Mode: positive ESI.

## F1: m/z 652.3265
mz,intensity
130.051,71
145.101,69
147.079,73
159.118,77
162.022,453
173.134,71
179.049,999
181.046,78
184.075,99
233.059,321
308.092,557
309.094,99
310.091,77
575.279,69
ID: C32H50N3O9S+; most likely C32H49N3O9S as [M+H]+. No structure assigned. Retention time: 5.4 min.
Chance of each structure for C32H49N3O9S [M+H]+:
- CCC=CCC=CCC(O)C(C=CC=CC=CCCCCCC(=O)O)SCC(NC(=O)CCC(N)C(=O)O)C(=O)NCC(=O)O (in silico) 0.11
- CCCCCCCc1ccc(CC=CC(SCC(NC(=O)CCC(N)C(=O)O)C(=O)NCC(=O)O)C(O)CCCC(=O)O)cc1 0.08
- CCC=CCC(=O)CC(C=CCC=CCC=CCCCCCC(=O)O)SCC(NC(=O)CCC(N)C(=O)O)C(=O)NCC(=O)O 0.04
- CCC=CCC=CC(CC(=O)CC=CCC=CCCCCCC(=O)O)SCC(NC(=O)CCC(N)C(=O)O)C(=O)NCC(=O)O 0.03
- not listed 0.74
Annotated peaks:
- 575.279 = C30H43N2O7S+ loss of C2H7NO2
- 310.091 = C18H16NO2S+
- 184.075 = C4H14N3O3S+
- 181.046 = C4H9N2O6+
- 162.022 = C5H8NO3S+
- 159.118 = C12H15+
- 145.101 = C11H13+

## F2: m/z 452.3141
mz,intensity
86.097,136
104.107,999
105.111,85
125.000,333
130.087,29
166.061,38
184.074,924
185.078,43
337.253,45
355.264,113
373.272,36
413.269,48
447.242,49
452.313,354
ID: Tentatively the lipid LPC O-14:1 (C22H46NO6P, [M+H]+). Retention time: 6.1 min.
Annotated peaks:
- 452.313 = precursor
- 184.074 = C5H15NO4P+
- 125.000 = C2H6O4P+
- 104.107 = C5H14NO+
- 86.097 = C5H12N+

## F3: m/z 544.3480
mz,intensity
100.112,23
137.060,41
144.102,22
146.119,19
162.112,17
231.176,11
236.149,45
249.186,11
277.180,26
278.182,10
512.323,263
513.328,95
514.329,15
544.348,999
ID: Losses from the precursor: CH4O to 512.323. Low-mass fragments fit 144.102 C7H14NO2+, 100.112 C6H14N+. Retention time: 5.3 min.

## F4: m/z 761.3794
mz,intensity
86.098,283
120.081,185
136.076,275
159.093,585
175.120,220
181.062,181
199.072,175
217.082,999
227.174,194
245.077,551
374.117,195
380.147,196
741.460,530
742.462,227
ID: Low-mass fragments fit 159.093 C10H11N2+, 136.076 C8H10NO+, 120.081 C8H10N+. Commonly read as 159.093 (tryptophan immonium), 136.076 (tyrosine immonium), 120.081 (phenylalanine immonium), though other structures fit. Retention time: 4.6 min.

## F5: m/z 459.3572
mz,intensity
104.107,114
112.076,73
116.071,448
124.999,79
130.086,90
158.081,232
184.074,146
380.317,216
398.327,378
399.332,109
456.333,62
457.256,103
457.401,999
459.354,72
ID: Low-mass fragments fit 158.081 C7H12NO3+, 130.086 C6H12NO2+, 116.071 C5H10NO2+, 112.076 C6H10NO+, 104.107 C5H14NO+. Retention time: 6.3 min.

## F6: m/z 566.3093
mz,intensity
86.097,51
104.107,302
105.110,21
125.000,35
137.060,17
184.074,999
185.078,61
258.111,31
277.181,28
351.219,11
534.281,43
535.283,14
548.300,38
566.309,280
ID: Best ion formula, uncertain: C26H49NO10P+. Retention time: 5.3 min.
Annotated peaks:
- 566.309 = precursor
- 184.074 = C5H15NO4P+
- 104.107 = C5H14NO+
- 86.097 = C5H12N+

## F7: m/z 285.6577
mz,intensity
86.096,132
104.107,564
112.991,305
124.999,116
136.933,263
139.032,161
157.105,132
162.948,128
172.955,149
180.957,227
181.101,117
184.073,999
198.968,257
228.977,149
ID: Unknown. Retention time: 6.8 min.

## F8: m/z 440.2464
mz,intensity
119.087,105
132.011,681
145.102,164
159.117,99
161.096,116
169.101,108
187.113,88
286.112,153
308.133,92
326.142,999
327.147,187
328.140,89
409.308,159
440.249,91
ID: Best ion formula, uncertain: C23H38NO5S+. Retention time: 5.3 min.
Annotated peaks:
- 440.249 = precursor
- 326.142 = C16H24NO4S+
- 308.133 = C16H22NO3S+
- 286.112 = C13H20NO4S+
- 169.101 = C13H13+
- 161.096 = C11H13O+
- 159.117 = C12H15+
- 145.102 = C11H13+
- 132.011 = C4H6NO2S+
- 119.087 = C9H11+

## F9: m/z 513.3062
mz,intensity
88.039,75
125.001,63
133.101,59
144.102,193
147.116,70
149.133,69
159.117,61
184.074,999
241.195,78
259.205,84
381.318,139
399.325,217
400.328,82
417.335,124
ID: Low-mass fragments fit 159.117 C12H15+, 149.133 C11H17+, 144.102 C7H14NO2+, 133.101 C10H13+, 88.039 C3H6NO2+. Retention time: 6.0 min.

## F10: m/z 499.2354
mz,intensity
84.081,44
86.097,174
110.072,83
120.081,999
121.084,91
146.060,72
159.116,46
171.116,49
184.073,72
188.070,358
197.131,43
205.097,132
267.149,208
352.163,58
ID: C29H31N4O4+; most likely C29H30N4O4 as [M+H]+. No structure assigned. Retention time: 4.5 min.
Chance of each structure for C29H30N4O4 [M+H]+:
- NC(Cc1ccccc1)C(=O)NC(Cc1ccccc1)C(=O)NC(Cc1c[nH]c2ccccc12)C(=O)O 0.23
- NC(Cc1ccccc1)C(=O)NC(Cc1ccccc1)NC(=O)C(Cc1c[nH]c2ccccc12)C(=O)O 0.05
- NC(Cc1ccccc1)C(=O)NC(Cc1c[nH]c2ccccc12)C(=O)NC(Cc1ccccc1)C(=O)O 0.05
- not listed 0.67
Annotated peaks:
- 267.149 = C17H19N2O+
- 205.097 = C11H13N2O2+
- 188.070 = C11H10NO2+
- 184.073 = C7H10N3O3+
- 146.060 = C9H8NO+
- 120.081 = C8H10N+
- 110.072 = C5H8N3+
- 86.097 = C5H12N+
- 84.081 = C5H10N+

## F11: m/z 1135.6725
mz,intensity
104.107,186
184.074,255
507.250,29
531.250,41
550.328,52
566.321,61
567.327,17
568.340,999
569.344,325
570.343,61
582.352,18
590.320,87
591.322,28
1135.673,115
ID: Ion formula C60H101N2O14P2+; adduct and structure open. Some main peaks are unassigned, so the spectrum may be mixed. Retention time: 6.6 min.

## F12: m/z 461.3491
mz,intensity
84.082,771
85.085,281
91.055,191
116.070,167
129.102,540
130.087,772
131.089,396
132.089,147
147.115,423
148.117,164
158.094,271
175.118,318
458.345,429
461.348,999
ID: Tentatively the lipid FA 20:4 amide of arginine (C26H44N4O3, [M+H]+). A better scan would help confirm this. Retention time: 6.1 min.
Annotated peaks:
- 461.348 = precursor
- 175.118 = C6H15N4O2+
- 130.087 = C6H12NO2+
- 129.102 = C6H13N2O+
- 116.070 = C5H10NO2+
- 91.055 = C7H7+
- 84.082 = C5H10N+

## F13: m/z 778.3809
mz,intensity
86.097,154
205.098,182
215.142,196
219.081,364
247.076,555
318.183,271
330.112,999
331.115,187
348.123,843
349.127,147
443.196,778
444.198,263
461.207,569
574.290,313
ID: Low-mass fragments fit 86.097 C5H12N+. Retention time: 4.7 min.

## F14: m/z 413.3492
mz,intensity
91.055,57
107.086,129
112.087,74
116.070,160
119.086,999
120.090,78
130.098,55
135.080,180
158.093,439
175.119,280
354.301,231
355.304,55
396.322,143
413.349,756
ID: [M+H]+ of C22H44N4O3; probably C16:0 N-Acyl Arginine, CCCCCCCCCCCCCCCC(=O)NC(CCCN=C(N)N)C(=O)O or a near isomer. Retention time: 6.2 min.
Chance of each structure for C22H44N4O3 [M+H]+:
- C16:0 N-Acyl Arginine, CCCCCCCCCCCCCCCC(=O)NC(CCCN=C(N)N)C(=O)O 0.18
- not listed 0.82
Annotated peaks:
- 413.349 = precursor
- 396.322 = C22H42N3O3+ loss of NH3
- 354.301 = C21H40NO3+ loss of CH5N3
- 175.119 = C6H15N4O2+
- 158.093 = C6H12N3O2+
- 135.080 = C9H11O+
- 130.098 = C5H12N3O+
- 119.086 = C9H11+
- 116.070 = C5H10NO2+
- 112.087 = C5H10N3+
- 107.086 = C8H11+
- 91.055 = C7H7+

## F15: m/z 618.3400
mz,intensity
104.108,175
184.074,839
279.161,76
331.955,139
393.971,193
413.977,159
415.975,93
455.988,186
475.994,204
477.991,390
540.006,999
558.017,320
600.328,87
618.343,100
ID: Best ion formula, uncertain: C30H53NO10P+. Some main peaks are unassigned, so the spectrum may be mixed. Retention time: 4.9 min.

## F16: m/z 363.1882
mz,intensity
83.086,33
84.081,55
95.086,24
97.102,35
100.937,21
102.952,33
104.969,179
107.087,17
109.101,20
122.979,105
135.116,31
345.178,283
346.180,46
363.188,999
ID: Losses from the precursor: H2O to 345.178. Low-mass fragments fit 97.102 C7H13+, 95.086 C7H11+, 84.081 C5H10N+, 83.086 C6H11+. Commonly read as 84.081 (lysine or pipecolate immonium), though other structures fit. Retention time: 5.3 min.

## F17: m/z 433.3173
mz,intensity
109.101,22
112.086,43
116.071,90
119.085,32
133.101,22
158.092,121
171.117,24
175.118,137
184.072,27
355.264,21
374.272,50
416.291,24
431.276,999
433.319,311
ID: Low-mass fragments fit 158.092 C6H12N3O2+, 116.071 C5H10NO2+. Retention time: 5.7 min.

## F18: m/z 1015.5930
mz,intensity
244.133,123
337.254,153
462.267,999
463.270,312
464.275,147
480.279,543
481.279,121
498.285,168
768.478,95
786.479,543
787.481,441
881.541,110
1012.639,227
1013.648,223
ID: Unassigned. Retention time: 5.1 min.

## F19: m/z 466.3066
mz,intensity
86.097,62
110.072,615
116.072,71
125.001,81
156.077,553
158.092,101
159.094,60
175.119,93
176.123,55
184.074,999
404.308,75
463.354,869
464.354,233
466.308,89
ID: Low-mass fragments fit 158.092 C6H12N3O2+, 156.077 C6H10N3O2+, 116.072 C5H10NO2+, 110.072 C5H8N3+, 86.097 C5H12N+. Commonly read as 110.072 (histidine immonium), though other structures fit. Retention time: 6.1 min.

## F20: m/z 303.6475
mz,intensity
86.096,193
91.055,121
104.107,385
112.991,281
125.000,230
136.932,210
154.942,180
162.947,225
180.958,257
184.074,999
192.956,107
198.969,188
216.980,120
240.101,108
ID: Low-mass fragments fit 91.055 C7H7+, 86.096 C5H12N+. Retention time: 6.6 min.

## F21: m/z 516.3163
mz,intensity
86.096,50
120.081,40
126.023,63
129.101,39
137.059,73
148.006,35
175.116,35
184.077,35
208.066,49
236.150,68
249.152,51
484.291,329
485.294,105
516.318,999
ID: Losses from the precursor: CH4O to 484.291. Low-mass fragments fit 120.081 C8H10N+, 86.096 C5H12N+. Commonly read as 86.096 (leucine or isoleucine immonium), though other structures fit. Retention time: 4.9 min.

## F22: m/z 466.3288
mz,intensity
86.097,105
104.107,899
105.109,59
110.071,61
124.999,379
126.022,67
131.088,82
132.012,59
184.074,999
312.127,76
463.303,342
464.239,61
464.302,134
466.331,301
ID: Tentatively the lipid LPC O-15:1 (C23H48NO6P, [M+H]+). Retention time: 6.4 min.
Annotated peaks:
- 466.331 = precursor
- 184.074 = C5H15NO4P+
- 124.999 = C2H6O4P+
- 104.107 = C5H14NO+
- 86.097 = C5H12N+

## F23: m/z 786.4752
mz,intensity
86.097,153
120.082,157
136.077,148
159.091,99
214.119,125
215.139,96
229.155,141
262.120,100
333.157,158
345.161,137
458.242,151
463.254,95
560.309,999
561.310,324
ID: Low-mass fragments fit 136.077 C8H10NO+, 120.082 C8H10N+, 86.097 C5H12N+. Commonly read as 120.082 (phenylalanine immonium), 86.097 (leucine or isoleucine immonium), though other structures fit. Retention time: 4.5 min.

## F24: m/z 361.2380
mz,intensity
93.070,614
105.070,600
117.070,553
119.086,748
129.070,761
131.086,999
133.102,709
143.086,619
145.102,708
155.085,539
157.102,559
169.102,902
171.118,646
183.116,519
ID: Formula candidates: C22H33O4+ (score 0.90, explains 91%). Assuming C22H33O4+: fragment formulas: 183.116 C14H15+, 171.118 C13H15+, 169.102 C13H13+, 157.102 C12H13+, 155.085 C12H11+, 145.102 C11H13+, 143.086 C11H11+, 133.102 C10H13+, 131.086 C10H11+, 129.070 C10H9+, 119.086 C9H11+, 117.070 C9H9+, 105.070 C8H9+, 93.070 C7H9+. Retention time: 5.6 min.

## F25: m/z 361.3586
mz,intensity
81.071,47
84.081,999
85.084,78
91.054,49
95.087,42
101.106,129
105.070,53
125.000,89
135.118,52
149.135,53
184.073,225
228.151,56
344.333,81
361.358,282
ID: Best ion formula, uncertain: C24H45N2+. Retention time: 5.1 min.
Annotated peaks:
- 361.358 = precursor
- 344.333 = C24H42N+ loss of NH3
- 135.118 = C10H15+
- 105.070 = C8H9+
- 95.087 = C7H11+
- 91.054 = C7H7+
- 84.081 = C5H10N+
- 81.071 = C6H9+

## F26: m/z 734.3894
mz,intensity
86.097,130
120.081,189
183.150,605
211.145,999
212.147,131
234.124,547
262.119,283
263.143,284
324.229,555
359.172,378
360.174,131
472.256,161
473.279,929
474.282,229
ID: Low-mass fragments fit 120.081 C8H10N+, 86.097 C5H12N+. Commonly read as 120.081 (phenylalanine immonium), though other structures fit. Formula candidates: C34H60N3O12S+ (score 0.12, explains 94%). Retention time: 4.6 min.

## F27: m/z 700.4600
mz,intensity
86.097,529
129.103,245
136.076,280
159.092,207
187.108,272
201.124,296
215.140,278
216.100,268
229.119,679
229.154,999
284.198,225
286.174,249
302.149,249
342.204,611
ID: Low-mass fragments fit 159.092 C10H11N2+, 136.076 C8H10NO+, 129.103 C6H13N2O+, 86.097 C5H12N+. Commonly read as 159.092 (tryptophan immonium), 136.076 (tyrosine immonium), 86.097 (leucine or isoleucine immonium), though other structures fit. Retention time: 4.6 min.

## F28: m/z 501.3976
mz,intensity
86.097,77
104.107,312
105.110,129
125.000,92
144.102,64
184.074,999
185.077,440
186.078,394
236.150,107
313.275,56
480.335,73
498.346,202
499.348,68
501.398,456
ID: Low-mass fragments fit 104.107 C5H14NO+, 86.097 C5H12N+. Commonly read as 104.107 (choline), though other structures fit. Retention time: 6.8 min.

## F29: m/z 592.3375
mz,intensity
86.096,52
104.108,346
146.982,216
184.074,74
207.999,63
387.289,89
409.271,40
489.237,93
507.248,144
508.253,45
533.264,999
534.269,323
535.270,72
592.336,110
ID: Tentatively the lipid LPC 22:5 (C30H52NO7P, [M+Na]+). Retention time: 6.9 min.
Annotated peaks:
- 592.336 = precursor
- 533.264 = C27H43NaO7P+ loss of C3H9N
- 507.248 = C25H41NaO7P+ loss of C5H11N
- 489.237 = C25H39NaO6P+
- 207.999 = C3H8NNaO6P+
- 146.982 = C2H5NaO4P+
- 104.108 = C5H14NO+
- 86.096 = C5H12N+

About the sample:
Species: Kyphosus
Mass spectrometer: maXis
Study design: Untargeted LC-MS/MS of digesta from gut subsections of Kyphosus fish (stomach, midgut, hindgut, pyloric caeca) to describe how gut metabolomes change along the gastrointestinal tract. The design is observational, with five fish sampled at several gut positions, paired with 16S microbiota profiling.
Sample metadata: method: polar C18, ESI positive, DDA, maXis HD; extract: 50% MeOH/H2O; material: gut digesta; gut section: midgut 1
Project: Fishgut Samples from Kona June 2019
